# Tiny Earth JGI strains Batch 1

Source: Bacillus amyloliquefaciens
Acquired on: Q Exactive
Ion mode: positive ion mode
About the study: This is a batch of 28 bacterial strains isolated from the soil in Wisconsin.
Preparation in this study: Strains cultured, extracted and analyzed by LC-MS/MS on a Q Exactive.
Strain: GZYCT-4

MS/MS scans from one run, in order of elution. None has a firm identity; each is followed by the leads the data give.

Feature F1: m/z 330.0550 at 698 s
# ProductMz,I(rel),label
144.0448,999,C9H6NO+
141.0121,321,C5H5N2OS+
273.0335,199,C13H9N2O3S+ loss of C2H3NO
284.0494,129,C14H10N3O2S+ loss of CH2O2
187.0176,92,
330.0551,85,precursor
169.0071,69,C6H5N2O2S+
129.9962,50,C4H4NO2S+
111.9857,26,
Assignment: Likely Indolokine A3, O=C(O)CNC(=O)c1csc(C(=O)c2c[nH]c3ccccc23)n1 (C15H11N3O4S, [M+H]+). Class: Carboxylic acids and derivatives.
Possible structures for C15H11N3O4S [M+H]+ (probability): Indolokine A3, O=C(O)CNC(=O)c1csc(C(=O)c2c[nH]c3ccccc23)n1: 0.79; none of these: 0.21

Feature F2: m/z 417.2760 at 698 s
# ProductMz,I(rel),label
70.0660,999,C4H8N+
268.1704,239,C18H22NO+
223.1487,237,C17H19+
251.1441,216,
209.1331,190,C16H17+
199.1489,162,C15H19+
400.2492,152,C24H34NO4+ loss of NH3
184.1337,130,C10H18NO2+
241.1595,122,C17H21O+
157.1013,75,C12H13+
347.2700,73,C21H35N2O2+ loss of C3H2O2
269.1541,66,C18H21O2+
303.2068,66,
131.0859,65,C10H11+
119.0864,63,C9H11+
286.1809,62,C18H24NO2+
84.0815,58,C5H10N+
285.1968,58,C18H25N2O+
86.0608,57,C4H8NO+
109.0652,57,C7H9O+
147.1173,55,C11H15+
382.2393,54,C24H32NO3+ loss of H2O + NH3
171.1172,52,C13H15+
105.0706,52,C8H9+
182.1180,52,C10H16NO2+
197.1331,51,C15H17+
173.0968,50,C12H13O+
69.0707,49,C5H9+
Assignment: Best ion formula, uncertain: C24H37N2O4+. This ion alone may not settle the call.

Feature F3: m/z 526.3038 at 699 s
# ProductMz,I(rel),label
70.0660,999,C4H8N+
215.1397,687,C10H19N2O3+
171.0922,683,C11H11N2+
227.1548,665,C15H19N2+
312.1714,537,C18H22N3O2+
395.2298,472,C19H31N4O5+
181.0973,368,C9H13N2O2+
526.3039,352,precursor
86.0972,346,C5H12N+
158.0841,189,C10H10N2+•
144.0810,163,C10H10N+
413.2193,160,C22H29N4O4+
284.1768,149,C17H22N3O+
116.0712,134,C5H10NO2+
267.1507,94,C17H19N2O+
199.0865,68,C12H11N2O+
229.1550,66,C11H21N2O3+
130.0654,49,C9H8N+
132.0809,47,C9H10N+
169.1340,45,C9H17N2O+
250.1545,45,
187.1943,44,
300.9365,43,
461.2344,42,
187.1863,42,
464.4196,40,
462.7875,39,
91.9543,35,
Assignment: Best ion formula, uncertain: C28H40N5O5+.
Possible structures for C28H39N5O5 [M+H]+ (probability): CC(C)CC1NC(C(=O)NCC(=O)N2CCCC2C(=O)NC(C(=O)O)C(C)C)Cc2c[nH]c3cccc1c23 (in silico): 0.11; none of these: 0.89

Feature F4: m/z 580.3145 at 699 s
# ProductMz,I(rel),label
120.0813,999,C8H10N+
267.1499,817,C17H19N2O+
295.1446,707,C18H19N2O2+
70.0660,470,C4H8N+
116.0712,399,C5H10NO2+
187.1080,283,C8H15N2O3+
394.2141,266,C23H28N3O3+
72.0817,240,C4H10N+
465.2512,188,C26H33N4O4+
182.1182,148,C10H16NO2+
318.1829,53,C17H24N3O3+
247.1446,46,C14H19N2O2+
142.0429,40,
405.7227,40,
209.1338,39,
437.2563,37,
229.1546,37,
539.7366,37,
493.0216,37,
105.0709,37,
219.1493,36,
379.2386,35,
55.0552,34,
183.1216,33,
86.0969,31,
245.8610,31,
119.9537,30,
121.0149,28,
Assignment: [M+H]+ of C31H41N5O6; probably CC(NC(=O)C(NC(=O)C(Cc1ccccc1)NC(=O)C(N)Cc1ccccc1)C(C)C)C(=O)N1CCCC1C(=O)O or a near isomer. Class: Polypeptides.
Possible structures for C31H41N5O6 [M+H]+ (probability): CC(NC(=O)C(NC(=O)C(Cc1ccccc1)NC(=O)C(N)Cc1ccccc1)C(C)C)C(=O)N1CCCC1C(=O)O: 0.74; none of these: 0.26

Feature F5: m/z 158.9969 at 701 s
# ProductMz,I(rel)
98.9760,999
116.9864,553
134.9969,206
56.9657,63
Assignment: Reads as inorganic or metal-containing ion.

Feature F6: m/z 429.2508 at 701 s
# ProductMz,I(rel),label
298.1768,999,C14H24N3O4+
227.1547,425,C15H19N2+
316.1662,330,C17H22N3O3+
158.0842,328,C10H10N2+•
171.0921,273,C11H11N2+
86.0972,250,C5H12N+
429.2500,173,precursor
70.0660,136,C4H8N+
312.1713,100,C18H22N3O2+
144.0813,100,C10H10N+
199.0874,83,C12H11N2O+
72.0817,75,C4H10N+
132.0811,57,C9H10N+
210.1279,51,C15H16N+
69.0708,50,C5H9+
284.1759,50,C17H22N3O+
118.0870,25,
130.0655,24,
255.1500,23,
Assignment: Best ion formula, uncertain: C23H33N4O4+.

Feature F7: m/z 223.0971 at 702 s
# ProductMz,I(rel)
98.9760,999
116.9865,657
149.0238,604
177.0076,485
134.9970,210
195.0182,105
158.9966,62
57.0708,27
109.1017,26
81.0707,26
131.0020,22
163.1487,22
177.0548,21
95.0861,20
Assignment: C12H15O4+; most likely C12H14O4 as [M+H]+. No structure assigned. Some main peaks are unassigned, so the spectrum may be mixed.

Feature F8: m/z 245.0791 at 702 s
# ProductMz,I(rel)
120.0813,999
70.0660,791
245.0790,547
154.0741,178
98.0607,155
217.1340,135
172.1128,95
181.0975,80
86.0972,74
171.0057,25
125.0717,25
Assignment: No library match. No confident formula. Small ions: 98.0607 C5H8NO+, 86.0972 C5H12N+.

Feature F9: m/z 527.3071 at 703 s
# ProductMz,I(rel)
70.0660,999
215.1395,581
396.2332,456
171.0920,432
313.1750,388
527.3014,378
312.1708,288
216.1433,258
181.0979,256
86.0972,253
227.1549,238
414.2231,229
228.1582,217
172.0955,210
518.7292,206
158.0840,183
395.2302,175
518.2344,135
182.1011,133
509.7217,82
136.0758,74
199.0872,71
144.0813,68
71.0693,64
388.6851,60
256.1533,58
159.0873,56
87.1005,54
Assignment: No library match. No confident formula. Small ions: 171.0920 C11H11N2+, 144.0813 C10H10N+, 136.0758 C8H10NO+, 86.0972 C5H12N+. Commonly read as 86.0972 (leucine or isoleucine immonium), though other structures fit.

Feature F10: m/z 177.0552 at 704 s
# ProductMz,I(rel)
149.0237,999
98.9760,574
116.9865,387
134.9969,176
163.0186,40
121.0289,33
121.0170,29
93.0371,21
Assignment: [M+H-H2O]+ of C10H10O4; best candidate, uncertain: Monoethyl phthalate, CCOC(=O)c1ccccc1C(=O)O. Some main peaks are unassigned, so the spectrum may be mixed.

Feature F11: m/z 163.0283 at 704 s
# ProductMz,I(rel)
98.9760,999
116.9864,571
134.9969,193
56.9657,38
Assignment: Reads as inorganic or metal-containing ion.

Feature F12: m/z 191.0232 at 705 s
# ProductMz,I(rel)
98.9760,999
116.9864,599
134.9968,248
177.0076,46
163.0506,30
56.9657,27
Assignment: Likely calcium adduct ion: CaC5H11O5+.

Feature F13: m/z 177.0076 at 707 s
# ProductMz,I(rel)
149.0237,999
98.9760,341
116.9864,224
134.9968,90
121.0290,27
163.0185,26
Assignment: Likely calcium adduct ion: CaC4H9O5+.

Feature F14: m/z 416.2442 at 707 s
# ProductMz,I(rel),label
70.0660,999,C4H8N+
267.1383,580,C18H19O2+
207.1174,478,C16H15+
221.1324,390,C17H17+
169.1019,292,C13H13+
241.1592,267,C17H21O+
197.1328,237,C15H17+
285.1487,235,
284.1652,233,C18H22NO2+
249.1279,222,
356.2232,199,C22H30NO3+ loss of C2H4O2
131.0860,197,C10H11+
225.1278,187,C16H17O+
145.1015,181,C11H13+
82.0658,165,C5H8N+
223.1484,146,C17H19+
93.0707,146,C7H9+
372.2533,145,
119.0862,137,C9H11+
181.1018,136,C14H13+
56.0503,85,C3H6N+
86.0608,83,C4H8NO+
109.0655,72,C7H9O+
398.2327,71,
302.1757,70,C18H24NO3+
157.1014,68,C12H13+
192.0938,68,
128.0709,64,C6H10NO2+
Assignment: Best ion formula, uncertain: C24H34NO5+.

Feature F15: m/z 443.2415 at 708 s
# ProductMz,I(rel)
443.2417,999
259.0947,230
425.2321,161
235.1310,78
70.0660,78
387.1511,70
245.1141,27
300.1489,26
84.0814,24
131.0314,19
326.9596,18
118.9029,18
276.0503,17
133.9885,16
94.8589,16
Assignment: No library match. No confident formula. Precursor loses H2O to 425.2321. Small ions: 84.0814 C5H10N+.
